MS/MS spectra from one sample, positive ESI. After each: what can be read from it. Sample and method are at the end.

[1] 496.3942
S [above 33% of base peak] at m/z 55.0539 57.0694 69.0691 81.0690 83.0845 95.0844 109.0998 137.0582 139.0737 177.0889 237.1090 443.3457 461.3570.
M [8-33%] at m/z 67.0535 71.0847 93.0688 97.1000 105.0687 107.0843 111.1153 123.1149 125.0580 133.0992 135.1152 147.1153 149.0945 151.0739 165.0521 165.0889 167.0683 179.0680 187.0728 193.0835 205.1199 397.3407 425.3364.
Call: Mass differences fit H2O + NH3 to 461.3570. Fragments with one fitting formula: 81.0690 C6H9+, 71.0847 C5H11+, 69.0691 C5H9+, 67.0535 C5H7+, 57.0694 C4H9+, 55.0539 C4H7+. It comes off at 8.5 min.

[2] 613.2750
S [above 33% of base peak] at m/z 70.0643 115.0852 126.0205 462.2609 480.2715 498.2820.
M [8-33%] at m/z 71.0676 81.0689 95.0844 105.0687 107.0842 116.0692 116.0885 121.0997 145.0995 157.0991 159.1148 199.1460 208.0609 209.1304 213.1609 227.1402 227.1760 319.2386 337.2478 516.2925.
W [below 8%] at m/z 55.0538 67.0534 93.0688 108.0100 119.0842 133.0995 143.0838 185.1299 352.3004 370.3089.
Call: Fragments with one fitting formula: 70.0643 C4H8N+, 67.0534 C5H7+, 55.0538 C4H7+. Often a marker: 70.0643 (proline immonium); isomers are possible. It comes off at 8.5 min.

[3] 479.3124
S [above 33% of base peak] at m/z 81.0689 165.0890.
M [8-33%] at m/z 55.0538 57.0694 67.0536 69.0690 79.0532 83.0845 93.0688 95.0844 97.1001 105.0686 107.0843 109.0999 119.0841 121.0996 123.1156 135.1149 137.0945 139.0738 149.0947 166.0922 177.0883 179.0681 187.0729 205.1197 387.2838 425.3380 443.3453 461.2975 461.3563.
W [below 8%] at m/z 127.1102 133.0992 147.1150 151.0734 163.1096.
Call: Ion formula probably C29H44NaO4+. It comes off at 8.5 min.
Peak assignments: 55.0538 C4H7+; 57.0694 C4H9+; 67.0536 C5H7+; 69.0690 C5H9+; 79.0532 C6H7+; 81.0689 C6H9+; 83.0845 C6H11+; 93.0688 C7H9+; 97.1001 C7H13+; 137.0945 C7H14NaO+; 139.0738 C6H12NaO2+; 151.0734 C7H12NaO2+; 163.1096 C9H16NaO+; 165.0890 C8H14NaO2+; 177.0883 C9H14NaO2+; 179.0681 C8H12NaO3+; 187.0729 C10H12NaO2+; 205.1197 C11H18NaO2+

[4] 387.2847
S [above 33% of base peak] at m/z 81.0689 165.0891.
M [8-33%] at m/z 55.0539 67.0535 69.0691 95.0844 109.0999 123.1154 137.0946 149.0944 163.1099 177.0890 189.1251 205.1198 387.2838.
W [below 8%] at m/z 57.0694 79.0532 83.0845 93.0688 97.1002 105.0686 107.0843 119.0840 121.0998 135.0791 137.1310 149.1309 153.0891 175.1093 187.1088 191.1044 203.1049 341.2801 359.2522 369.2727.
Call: Fragments with one fitting formula: 69.0691 C5H9+, 67.0535 C5H7+, 55.0539 C4H7+. It comes off at 7.9 min.

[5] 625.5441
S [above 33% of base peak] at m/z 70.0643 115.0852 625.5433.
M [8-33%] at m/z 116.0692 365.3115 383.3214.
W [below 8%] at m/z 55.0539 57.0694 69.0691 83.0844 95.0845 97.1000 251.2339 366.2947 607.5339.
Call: Fragments with one fitting formula: 70.0643 C4H8N+, 69.0691 C5H9+. Often a marker: 70.0643 (proline immonium); isomers are possible. It comes off at 8.5 min.

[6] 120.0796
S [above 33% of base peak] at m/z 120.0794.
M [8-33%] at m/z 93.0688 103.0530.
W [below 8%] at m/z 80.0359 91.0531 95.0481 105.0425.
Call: Mass differences fit NH3 to 103.0530, HCN to 93.0688. It comes off at 7.7 min.

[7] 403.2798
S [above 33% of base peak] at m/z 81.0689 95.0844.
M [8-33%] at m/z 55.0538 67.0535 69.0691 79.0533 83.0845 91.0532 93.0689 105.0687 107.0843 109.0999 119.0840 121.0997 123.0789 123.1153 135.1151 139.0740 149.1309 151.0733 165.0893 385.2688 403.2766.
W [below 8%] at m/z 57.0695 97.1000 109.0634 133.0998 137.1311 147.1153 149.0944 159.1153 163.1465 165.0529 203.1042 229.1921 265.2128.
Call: Mass differences fit H2O to 385.2688. Fragments with one fitting formula: 79.0533 C6H7+, 69.0691 C5H9+, 67.0535 C5H7+, 55.0538 C4H7+. It comes off at 7.7 min.

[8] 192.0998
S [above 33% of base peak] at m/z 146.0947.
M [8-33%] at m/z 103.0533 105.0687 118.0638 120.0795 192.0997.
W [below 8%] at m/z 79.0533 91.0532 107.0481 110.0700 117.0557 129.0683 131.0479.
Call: Mass differences fit CH2O2 to 146.0947. Fragments with one fitting formula: 103.0533 C8H7+. It comes off at 8.0 min.

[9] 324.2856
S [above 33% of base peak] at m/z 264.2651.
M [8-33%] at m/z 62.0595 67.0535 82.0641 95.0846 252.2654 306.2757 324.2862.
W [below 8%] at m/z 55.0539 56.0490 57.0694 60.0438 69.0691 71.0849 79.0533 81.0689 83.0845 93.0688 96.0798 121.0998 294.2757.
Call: Mass differences fit H2O to 306.2757, C2H4O2 to 264.2651. Fragments with one fitting formula: 69.0691 C5H9+, 67.0535 C5H7+, 62.0595 C2H8NO+, 60.0438 C2H6NO+, 57.0694 C4H9+, 55.0539 C4H7+. It comes off at 8.3 min.

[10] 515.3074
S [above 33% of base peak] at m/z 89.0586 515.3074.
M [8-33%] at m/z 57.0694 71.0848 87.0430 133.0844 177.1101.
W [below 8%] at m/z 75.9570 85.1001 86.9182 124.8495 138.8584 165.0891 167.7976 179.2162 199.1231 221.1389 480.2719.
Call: Fragments with one fitting formula: 71.0848 C5H11+, 57.0694 C4H9+. It comes off at 8.4 min.

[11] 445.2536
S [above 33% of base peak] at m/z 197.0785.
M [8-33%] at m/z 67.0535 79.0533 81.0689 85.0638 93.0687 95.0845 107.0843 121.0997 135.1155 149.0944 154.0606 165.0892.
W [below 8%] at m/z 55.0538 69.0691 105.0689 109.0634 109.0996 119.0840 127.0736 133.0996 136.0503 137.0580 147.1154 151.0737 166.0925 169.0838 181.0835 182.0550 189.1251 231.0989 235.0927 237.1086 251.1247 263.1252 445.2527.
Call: Fragments with one fitting formula: 154.0606 C6H8N3O2+, 69.0691 C5H9+, 67.0535 C5H7+, 55.0538 C4H7+. It comes off at 7.7 min.

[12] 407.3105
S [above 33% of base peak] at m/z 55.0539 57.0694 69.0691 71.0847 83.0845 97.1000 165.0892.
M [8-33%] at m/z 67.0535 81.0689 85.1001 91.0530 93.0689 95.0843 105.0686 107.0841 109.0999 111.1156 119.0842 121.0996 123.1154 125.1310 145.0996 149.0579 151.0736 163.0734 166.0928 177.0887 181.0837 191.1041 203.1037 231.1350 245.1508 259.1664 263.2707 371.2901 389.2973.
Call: Mass differences fit 2 H2O to 371.2901. Fragments with one fitting formula: 71.0847 C5H11+, 69.0691 C5H9+, 67.0535 C5H7+, 57.0694 C4H9+, 55.0539 C4H7+. It comes off at 8.5 min.

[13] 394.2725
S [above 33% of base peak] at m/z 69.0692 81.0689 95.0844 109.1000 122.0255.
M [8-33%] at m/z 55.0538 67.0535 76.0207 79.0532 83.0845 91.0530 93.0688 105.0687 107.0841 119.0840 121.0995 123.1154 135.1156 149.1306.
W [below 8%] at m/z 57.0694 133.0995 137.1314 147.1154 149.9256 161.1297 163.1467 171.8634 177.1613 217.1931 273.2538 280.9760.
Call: Fragments with one fitting formula: 69.0692 C5H9+, 67.0535 C5H7+, 55.0538 C4H7+. It comes off at 7.7 min.

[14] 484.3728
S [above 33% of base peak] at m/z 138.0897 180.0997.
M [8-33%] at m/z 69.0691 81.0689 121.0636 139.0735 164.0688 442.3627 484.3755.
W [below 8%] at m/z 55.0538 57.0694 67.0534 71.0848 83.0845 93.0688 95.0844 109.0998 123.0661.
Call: Mass differences fit C2H2O to 442.3627. Fragments with one fitting formula: 69.0691 C5H9+, 57.0694 C4H9+, 55.0538 C4H7+. It comes off at 8.4 min.

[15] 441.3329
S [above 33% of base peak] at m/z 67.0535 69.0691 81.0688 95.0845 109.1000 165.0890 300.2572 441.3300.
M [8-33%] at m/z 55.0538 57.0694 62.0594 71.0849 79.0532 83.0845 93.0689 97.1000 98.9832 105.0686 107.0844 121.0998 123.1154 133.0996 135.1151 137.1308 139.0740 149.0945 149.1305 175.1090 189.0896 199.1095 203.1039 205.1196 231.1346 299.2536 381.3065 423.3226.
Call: Mass differences fit H2O to 423.3226. Fragments with one fitting formula: 71.0849 C5H11+, 69.0691 C5H9+, 67.0535 C5H7+, 62.0594 C2H8NO+, 57.0694 C4H9+, 55.0538 C4H7+. It comes off at 7.7 min.

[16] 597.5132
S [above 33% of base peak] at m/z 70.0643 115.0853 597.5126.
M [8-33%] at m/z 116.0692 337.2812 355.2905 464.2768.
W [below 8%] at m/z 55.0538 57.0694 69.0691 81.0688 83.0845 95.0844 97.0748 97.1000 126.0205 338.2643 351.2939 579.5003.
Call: Fragments with one fitting formula: 70.0643 C4H8N+, 69.0691 C5H9+. Often a marker: 70.0643 (proline immonium); isomers are possible. It comes off at 8.3 min.

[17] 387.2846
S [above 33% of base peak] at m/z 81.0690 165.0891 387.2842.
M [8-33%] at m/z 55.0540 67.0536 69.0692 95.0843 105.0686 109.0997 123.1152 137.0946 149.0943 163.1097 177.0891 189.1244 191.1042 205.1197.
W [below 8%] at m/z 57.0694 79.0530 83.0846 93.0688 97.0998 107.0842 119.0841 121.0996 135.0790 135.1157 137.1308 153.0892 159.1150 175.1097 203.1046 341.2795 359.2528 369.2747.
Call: Fragments with one fitting formula: 81.0690 C6H9+, 69.0692 C5H9+, 67.0536 C5H7+, 57.0694 C4H9+, 55.0540 C4H7+. It comes off at 8.4 min.

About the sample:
Species: Mus musculus
Acquired on: Q Exactive
Study: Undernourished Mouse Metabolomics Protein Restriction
